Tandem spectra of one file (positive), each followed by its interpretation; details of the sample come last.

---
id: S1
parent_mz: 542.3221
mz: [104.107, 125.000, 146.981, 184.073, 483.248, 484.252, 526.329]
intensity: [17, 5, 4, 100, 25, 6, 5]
Tentative composition C26H50NNaO7P+. RT = 6.3 min.
Peak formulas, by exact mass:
m/z 104.107 C5H14NO+
m/z 146.981 C2H5NaO4P+
m/z 483.248 C23H41NaO7P+

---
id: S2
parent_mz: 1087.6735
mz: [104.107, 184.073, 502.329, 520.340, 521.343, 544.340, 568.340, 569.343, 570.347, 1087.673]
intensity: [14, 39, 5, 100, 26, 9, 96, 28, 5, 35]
The ion is C56H101N2O14P2+. A better scan would help confirm this. Some main peaks are unassigned, so the spectrum may be mixed. RT = 6.3 min

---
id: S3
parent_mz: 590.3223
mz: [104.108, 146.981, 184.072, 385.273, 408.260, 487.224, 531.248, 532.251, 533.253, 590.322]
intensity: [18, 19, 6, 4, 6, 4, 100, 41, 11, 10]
A weak lead: LPC 22:6, C30H50NO7P, [M+Na]+. RT = 6.4 min.
Peak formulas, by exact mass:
m/z 104.108 C5H14NO+
m/z 146.981 C2H5NaO4P+
m/z 408.260 C21H40NNaO3P+
m/z 487.224 C25H37NaO6P+
m/z 531.248 C27H41NaO7P+
m/z 590.322 C30H50NNaO7P+ (precursor)

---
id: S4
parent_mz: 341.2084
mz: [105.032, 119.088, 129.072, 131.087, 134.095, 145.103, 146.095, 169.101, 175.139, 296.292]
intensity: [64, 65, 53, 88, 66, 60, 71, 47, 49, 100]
Tentative composition C20H30NaO3+. Another ion of the same compound would help confirm this. Some main peaks are unassigned, so the spectrum may be mixed. RT = 6.4 min

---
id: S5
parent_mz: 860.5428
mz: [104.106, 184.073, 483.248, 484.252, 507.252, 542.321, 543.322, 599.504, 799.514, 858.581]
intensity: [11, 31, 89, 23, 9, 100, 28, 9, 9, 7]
C48H79NO10P+; most likely C48H78NO10P as [M+H]+. No structure assigned. A better scan would help confirm this. RT = 6.4 min.
Peak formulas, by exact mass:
m/z 104.106 C5H14NO+
m/z 483.248 C25H40O7P+
m/z 507.252 C27H40O7P+
m/z 542.321 C28H49NO7P+
m/z 599.504 C39H67O4+

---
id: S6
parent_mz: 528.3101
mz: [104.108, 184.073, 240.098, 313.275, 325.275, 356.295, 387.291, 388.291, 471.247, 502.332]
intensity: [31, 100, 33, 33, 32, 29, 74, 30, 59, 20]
Tentative composition C27H47NO7P+. Likely class: Glycerophospholipids. RT = 6.4 min.
Peak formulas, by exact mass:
m/z 104.108 C5H14NO+
m/z 240.098 C8H19NO5P+
m/z 313.275 C19H37O3+
m/z 325.275 C20H37O3+
m/z 356.295 C24H38NO+
m/z 387.291 C25H39O3+
m/z 471.247 C24H40O7P+

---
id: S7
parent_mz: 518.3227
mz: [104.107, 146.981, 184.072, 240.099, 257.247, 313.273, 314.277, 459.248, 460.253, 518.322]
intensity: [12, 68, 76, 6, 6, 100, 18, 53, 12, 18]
Likely the lipid LPC 16:0 (C24H50NO7P, [M+Na]+). RT = 6.4 min.
Peak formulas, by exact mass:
m/z 104.107 C5H14NO+
m/z 146.981 C2H5NaO4P+
m/z 257.247 C16H33O2+
m/z 313.273 C19H37O3+
m/z 459.248 C21H41NaO7P+
m/z 518.322 C24H50NNaO7P+ (precursor)

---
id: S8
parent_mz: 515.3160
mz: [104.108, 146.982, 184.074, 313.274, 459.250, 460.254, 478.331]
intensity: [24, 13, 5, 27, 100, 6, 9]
Neutral losses: C4H8 to 459.250. Fragments with one fitting formula: 104.108 C5H14NO+. No formula scored well. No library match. RT = 6.5 min

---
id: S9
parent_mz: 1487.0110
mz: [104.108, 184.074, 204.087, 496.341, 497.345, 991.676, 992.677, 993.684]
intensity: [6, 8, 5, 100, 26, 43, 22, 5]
C76H144NO26+; most likely C38H70O13 as [2M+NH4]+. No structure assigned. Another ion of the same compound would help confirm this. RT = 6.6 min.
Peak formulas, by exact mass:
m/z 104.108 C5H14NO+
m/z 204.087 C8H14NO5+
m/z 496.341 C31H46NO4+
m/z 991.676 C49H99O19+
m/z 993.684 C49H101O19+

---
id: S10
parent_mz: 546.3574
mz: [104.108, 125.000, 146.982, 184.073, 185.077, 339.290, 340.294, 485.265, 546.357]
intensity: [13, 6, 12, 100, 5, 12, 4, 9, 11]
Likely the lipid LPC 20:3 (C28H52NO7P, [M+H]+). RT = 6.6 min.
Peak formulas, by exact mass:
m/z 104.108 C5H14NO+
m/z 125.000 C2H6O4P+
m/z 146.982 C4H4O4P+
m/z 339.290 C21H39O3+
m/z 546.357 C28H53NO7P+ (precursor)

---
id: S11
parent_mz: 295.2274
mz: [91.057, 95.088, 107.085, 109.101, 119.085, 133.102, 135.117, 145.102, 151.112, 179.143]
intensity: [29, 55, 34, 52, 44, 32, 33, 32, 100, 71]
C18H31O3+; most likely C18H30O3 as [M+H]+. No structure assigned. RT = 6.6 min.
Peak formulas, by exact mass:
m/z 107.085 C8H11+
m/z 109.101 C8H13+
m/z 119.085 C9H11+
m/z 133.102 C10H13+
m/z 135.117 C10H15+
m/z 145.102 C11H13+
m/z 151.112 C10H15O+
m/z 179.143 C12H19O+

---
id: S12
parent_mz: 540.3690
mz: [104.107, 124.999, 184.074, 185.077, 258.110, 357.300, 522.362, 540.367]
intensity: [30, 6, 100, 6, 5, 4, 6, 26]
C26H55NO8P+; most likely C26H54NO8P as [M+H]+. No structure assigned. RT = 6.6 min.
Peak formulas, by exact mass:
m/z 104.107 C5H14NO+
m/z 124.999 C2H6O4P+
m/z 357.300 C21H41O4+
m/z 540.367 C26H55NO8P+ (precursor)

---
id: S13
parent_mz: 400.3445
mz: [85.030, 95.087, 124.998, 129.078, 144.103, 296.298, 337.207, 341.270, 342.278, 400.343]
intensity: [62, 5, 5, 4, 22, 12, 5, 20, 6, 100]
The ion is C23H46NO4+. RT = 6.7 min

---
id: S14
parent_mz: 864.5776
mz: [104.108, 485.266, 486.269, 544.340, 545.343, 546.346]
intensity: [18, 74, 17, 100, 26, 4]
Tentative composition C48H83NO10P+. A better scan would help confirm this. RT = 6.7 min.
Peak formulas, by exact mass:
m/z 104.108 C5H14NO+
m/z 485.266 C25H42O7P+
m/z 544.340 C28H51NO7P+

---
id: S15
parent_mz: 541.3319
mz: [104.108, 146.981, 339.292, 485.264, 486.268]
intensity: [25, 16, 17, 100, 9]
Neutral losses: C4H8 to 485.264. Fragments with one fitting formula: 104.108 C5H14NO+. No formula scored well. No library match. RT = 6.7 min

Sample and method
Organism: Mus musculus
Instrument: impact
Study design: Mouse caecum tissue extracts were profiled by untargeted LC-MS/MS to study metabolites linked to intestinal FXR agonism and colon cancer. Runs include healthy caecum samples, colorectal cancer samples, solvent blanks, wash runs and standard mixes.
Sample: material: caecum tissue; health: colorectal cancer; method: C18 RP-UHPLC, Bruker Maxis Impact, positive ESI; extract: methanol-water (1:1)
Data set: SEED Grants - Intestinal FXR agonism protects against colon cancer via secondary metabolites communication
